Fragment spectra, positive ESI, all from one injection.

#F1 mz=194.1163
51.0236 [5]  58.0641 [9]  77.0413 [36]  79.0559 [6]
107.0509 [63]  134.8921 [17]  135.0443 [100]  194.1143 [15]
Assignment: Ion formula probably C11H16NO2+. This spectrum alone may not be enough to confirm it. Elutes at 20.2 min.

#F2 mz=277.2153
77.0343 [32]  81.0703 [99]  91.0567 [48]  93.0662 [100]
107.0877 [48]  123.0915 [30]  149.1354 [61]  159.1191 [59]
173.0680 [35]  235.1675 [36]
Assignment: Small ions: 81.0703 C6H9+. Formula: undetermined. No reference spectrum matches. Elutes at 20.2 min.

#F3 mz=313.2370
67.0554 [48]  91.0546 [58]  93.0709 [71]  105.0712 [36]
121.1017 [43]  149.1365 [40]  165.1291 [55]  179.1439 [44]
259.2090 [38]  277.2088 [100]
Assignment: The ion is C18H33O4+. Some main peaks are unassigned, so the spectrum may be mixed. Elutes at 20.2 min.

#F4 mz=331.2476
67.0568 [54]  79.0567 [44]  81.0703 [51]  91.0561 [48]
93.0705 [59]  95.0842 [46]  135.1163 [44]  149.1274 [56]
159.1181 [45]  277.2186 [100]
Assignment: Ion formula probably C18H35O5+. Some main peaks are unassigned, so the spectrum may be mixed. Elutes at 20.2 min.

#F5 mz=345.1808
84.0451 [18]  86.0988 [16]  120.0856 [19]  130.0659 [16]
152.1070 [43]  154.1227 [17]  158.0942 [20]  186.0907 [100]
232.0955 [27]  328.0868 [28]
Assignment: Ion formula probably C19H25N2O4+. Estimated probability 0.62. Elutes at 20.2 min.
Fragment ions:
84.0451 = C4H6NO+
130.0659 = C9H8N+
152.1070 = C9H14NO+
154.1227 = C9H16NO+
186.0907 = C12H12NO+
232.0955 = C13H14NO3+

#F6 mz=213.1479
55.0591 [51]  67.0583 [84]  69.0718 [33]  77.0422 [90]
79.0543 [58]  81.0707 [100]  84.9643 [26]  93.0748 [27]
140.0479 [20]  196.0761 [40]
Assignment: The ion is C12H21O3+. This ion alone may not settle the call. Some main peaks are unassigned, so the spectrum may be mixed. Elutes at 20.3 min.

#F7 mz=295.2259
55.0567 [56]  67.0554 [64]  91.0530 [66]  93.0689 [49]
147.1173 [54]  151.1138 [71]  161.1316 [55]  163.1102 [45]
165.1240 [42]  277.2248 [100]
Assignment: The ion is C18H31O3+. Some main peaks are unassigned, so the spectrum may be mixed. Elutes at 20.3 min.

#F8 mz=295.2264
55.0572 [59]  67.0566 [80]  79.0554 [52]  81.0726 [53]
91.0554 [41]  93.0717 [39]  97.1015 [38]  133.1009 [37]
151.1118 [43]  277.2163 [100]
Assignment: Ion formula probably C18H31O3+. Estimated probability 0.80. Elutes at 20.4 min.
Fragment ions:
79.0554 = C6H7+
91.0554 = C7H7+
97.1015 = C7H13+
133.1009 = C10H13+
151.1118 = C10H15O+
277.2163 = C18H29O2+ (loss of H2O)

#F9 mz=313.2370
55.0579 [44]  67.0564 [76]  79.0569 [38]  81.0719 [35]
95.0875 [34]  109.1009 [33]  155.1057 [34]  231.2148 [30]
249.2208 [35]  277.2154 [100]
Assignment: Likely formula C18H32O4 ([M+H]+, ion C18H33O4+). Some main peaks are unassigned, so the spectrum may be mixed. Elutes at 20.4 min.

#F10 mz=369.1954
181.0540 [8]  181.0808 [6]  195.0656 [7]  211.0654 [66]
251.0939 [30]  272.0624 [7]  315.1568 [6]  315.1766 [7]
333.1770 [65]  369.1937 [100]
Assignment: Precursor loses 2 H2O to 333.1770. Ranked ion formulas (unconfirmed): C22H26FN2O2+, score 0.20. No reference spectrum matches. Elutes at 20.4 min.

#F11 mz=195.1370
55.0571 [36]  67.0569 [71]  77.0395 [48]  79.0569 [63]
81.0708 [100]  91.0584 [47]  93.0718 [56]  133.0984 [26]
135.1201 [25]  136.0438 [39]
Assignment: Small ions: 81.0708 C6H9+, 77.0395 C6H5+. Formula: undetermined. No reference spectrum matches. Elutes at 20.4 min.

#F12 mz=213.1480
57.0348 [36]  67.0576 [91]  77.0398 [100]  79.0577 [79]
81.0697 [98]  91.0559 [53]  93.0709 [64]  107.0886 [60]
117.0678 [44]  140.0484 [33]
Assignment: The ion is C12H21O3+. This ion alone may not settle the call. Some main peaks are unassigned, so the spectrum may be mixed. Elutes at 20.4 min.

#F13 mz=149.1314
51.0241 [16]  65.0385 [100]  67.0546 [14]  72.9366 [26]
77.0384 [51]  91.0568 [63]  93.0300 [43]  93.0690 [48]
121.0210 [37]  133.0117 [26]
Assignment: Ion formula probably C11H17+. Elutes at 20.4 min.

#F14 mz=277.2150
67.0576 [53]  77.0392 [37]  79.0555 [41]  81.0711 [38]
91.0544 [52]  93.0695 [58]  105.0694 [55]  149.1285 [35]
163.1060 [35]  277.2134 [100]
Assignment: Small ions: 105.0694 C8H9+, 93.0695 C7H9+, 91.0544 C7H7+, 81.0711 C6H9+, 77.0392 C6H5+. Formula: undetermined. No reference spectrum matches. Elutes at 20.4 min.

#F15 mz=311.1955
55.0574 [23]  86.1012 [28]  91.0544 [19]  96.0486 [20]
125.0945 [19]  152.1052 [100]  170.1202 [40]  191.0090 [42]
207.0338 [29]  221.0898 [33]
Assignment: Ion formula probably C16H27N2O4+. Some main peaks are unassigned, so the spectrum may be mixed. Elutes at 20.5 min.

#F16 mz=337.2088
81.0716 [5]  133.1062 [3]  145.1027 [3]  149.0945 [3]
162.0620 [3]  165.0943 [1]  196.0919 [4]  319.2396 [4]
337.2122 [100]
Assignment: The ion is C16H30N2NaO4+. This ion alone may not settle the call. Elutes at 20.5 min.

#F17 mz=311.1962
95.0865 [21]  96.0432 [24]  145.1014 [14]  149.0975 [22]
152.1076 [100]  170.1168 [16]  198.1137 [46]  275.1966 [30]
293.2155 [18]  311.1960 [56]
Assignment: Ion formula probably C16H27N2O4+. Estimated probability 0.55. Elutes at 20.5 min.
Fragment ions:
95.0865 = C7H11+
145.1014 = C11H13+
152.1076 = C9H14NO+
170.1168 = C9H16NO2+
198.1137 = C10H16NO3+
311.1960 = C16H27N2O4+ (precursor)

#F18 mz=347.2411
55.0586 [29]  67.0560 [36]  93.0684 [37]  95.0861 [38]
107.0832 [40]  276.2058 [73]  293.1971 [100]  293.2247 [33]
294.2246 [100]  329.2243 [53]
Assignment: Ion formula probably C18H35O6+. This ion alone may not settle the call. Elutes at 20.5 min.

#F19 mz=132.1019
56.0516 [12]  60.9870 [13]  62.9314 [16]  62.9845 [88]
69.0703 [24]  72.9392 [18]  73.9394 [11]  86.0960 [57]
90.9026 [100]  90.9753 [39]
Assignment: Likely formula C6H13NO2 ([M+H]+, ion C6H14NO2+). Some main peaks are unassigned, so the spectrum may be mixed. Elutes at 20.5 min.

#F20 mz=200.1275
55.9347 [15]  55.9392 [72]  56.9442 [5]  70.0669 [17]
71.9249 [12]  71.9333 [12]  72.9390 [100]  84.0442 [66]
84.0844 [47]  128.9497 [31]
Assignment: Ion formula probably C10H18NO3+. Some main peaks are unassigned, so the spectrum may be mixed. Elutes at 20.5 min.

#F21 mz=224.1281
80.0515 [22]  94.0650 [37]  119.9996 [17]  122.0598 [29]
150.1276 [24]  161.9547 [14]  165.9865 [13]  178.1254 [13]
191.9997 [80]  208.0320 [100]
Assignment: The ion is C12H18NO3+. This scan alone may not settle the call. Some main peaks are unassigned, so the spectrum may be mixed. Elutes at 20.5 min.

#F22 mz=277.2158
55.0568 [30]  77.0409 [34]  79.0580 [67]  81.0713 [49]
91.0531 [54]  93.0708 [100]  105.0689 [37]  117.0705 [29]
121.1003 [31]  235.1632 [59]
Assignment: Small ions: 117.0705 C9H9+, 93.0708 C7H9+. Formula: undetermined. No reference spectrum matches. Elutes at 20.6 min.

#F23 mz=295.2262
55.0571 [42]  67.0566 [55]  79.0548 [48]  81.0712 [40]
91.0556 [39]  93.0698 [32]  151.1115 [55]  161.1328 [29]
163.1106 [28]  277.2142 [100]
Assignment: The ion is C18H31O3+. This scan alone may not settle the call. Elutes at 20.6 min.

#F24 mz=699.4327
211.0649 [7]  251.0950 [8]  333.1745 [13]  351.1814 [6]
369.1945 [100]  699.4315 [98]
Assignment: Ranked ion formulas (unconfirmed): C34H69O10P2+, score 0.11. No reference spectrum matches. Elutes at 20.6 min.

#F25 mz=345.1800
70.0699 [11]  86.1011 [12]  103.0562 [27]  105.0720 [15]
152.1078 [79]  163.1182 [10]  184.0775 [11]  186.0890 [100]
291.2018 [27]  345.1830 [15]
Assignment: Likely formula C19H24N2O4 ([M+H]+, ion C19H25N2O4+). Estimated probability 0.77. Elutes at 20.6 min.
Fragment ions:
152.1078 = C9H14NO+
345.1830 = C19H25N2O4+ (precursor)

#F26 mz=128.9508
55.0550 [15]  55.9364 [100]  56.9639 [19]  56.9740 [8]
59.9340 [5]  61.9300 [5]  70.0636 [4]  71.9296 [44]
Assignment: Likely inorganic or metal-containing ion. Estimated probability 0.80. Elutes at 20.6 min.

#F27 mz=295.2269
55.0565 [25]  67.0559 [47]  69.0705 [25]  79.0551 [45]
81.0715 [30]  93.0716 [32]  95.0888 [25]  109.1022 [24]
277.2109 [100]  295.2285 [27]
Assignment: The ion is C18H31O3+. This scan alone may not settle the call. Some main peaks are unassigned, so the spectrum may be mixed. Elutes at 20.7 min.

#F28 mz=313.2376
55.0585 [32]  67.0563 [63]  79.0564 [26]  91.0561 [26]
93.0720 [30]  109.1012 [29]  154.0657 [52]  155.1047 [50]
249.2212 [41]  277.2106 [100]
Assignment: Ion formula probably C18H33O4+. Some main peaks are unassigned, so the spectrum may be mixed. Elutes at 20.7 min.

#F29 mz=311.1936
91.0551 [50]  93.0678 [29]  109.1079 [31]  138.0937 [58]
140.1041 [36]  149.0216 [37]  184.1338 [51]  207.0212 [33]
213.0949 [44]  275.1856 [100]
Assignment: Small ions: 91.0551 C7H7+. Formula: undetermined. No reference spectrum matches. Elutes at 20.8 min.

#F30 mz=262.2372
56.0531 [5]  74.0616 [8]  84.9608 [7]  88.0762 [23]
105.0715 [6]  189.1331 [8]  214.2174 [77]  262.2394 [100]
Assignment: Ion formula probably C14H32NO3+. This scan alone may not settle the call. Estimated probability 0.76. Elutes at 20.8 min.
Fragment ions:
88.0762 = C4H10NO+
214.2174 = C13H28NO+ (loss of CH4O2)
262.2394 = C14H32NO3+ (precursor)

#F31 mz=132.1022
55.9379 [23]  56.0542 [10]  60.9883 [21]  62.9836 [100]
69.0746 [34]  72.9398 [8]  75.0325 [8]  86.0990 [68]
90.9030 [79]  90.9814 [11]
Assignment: The ion is C6H14NO2+. Some main peaks are unassigned, so the spectrum may be mixed. Elutes at 20.9 min.

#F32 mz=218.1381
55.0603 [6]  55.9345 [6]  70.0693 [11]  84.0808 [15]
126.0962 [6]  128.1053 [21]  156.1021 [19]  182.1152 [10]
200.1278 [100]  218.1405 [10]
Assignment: Ion formula probably C10H20NO4+. This ion alone may not settle the call. Estimated probability 0.84. Elutes at 20.9 min.
Fragment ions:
84.0808 = C5H10N+
156.1021 = C8H14NO2+ (loss of C2H6O2)
200.1278 = C10H18NO3+ (loss of H2O)
218.1405 = C10H20NO4+ (precursor)

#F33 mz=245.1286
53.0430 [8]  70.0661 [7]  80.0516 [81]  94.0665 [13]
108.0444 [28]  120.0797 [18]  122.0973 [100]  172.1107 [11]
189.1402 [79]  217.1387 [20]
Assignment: Small ions: 122.0973 C8H12N+, 70.0661 C4H8N+. Formula: undetermined. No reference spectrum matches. Elutes at 20.9 min.

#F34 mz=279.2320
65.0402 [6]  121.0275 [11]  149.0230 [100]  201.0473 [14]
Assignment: The ion is C18H31O2+. This scan alone may not settle the call. Some main peaks are unassigned, so the spectrum may be mixed. Elutes at 21.0 min.

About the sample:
Source given for the study: vinegar
Mass spectrometer: Agilent 5977B,  TripleTOF5600
Sample metadata: material: commercial vinegar
Dataset: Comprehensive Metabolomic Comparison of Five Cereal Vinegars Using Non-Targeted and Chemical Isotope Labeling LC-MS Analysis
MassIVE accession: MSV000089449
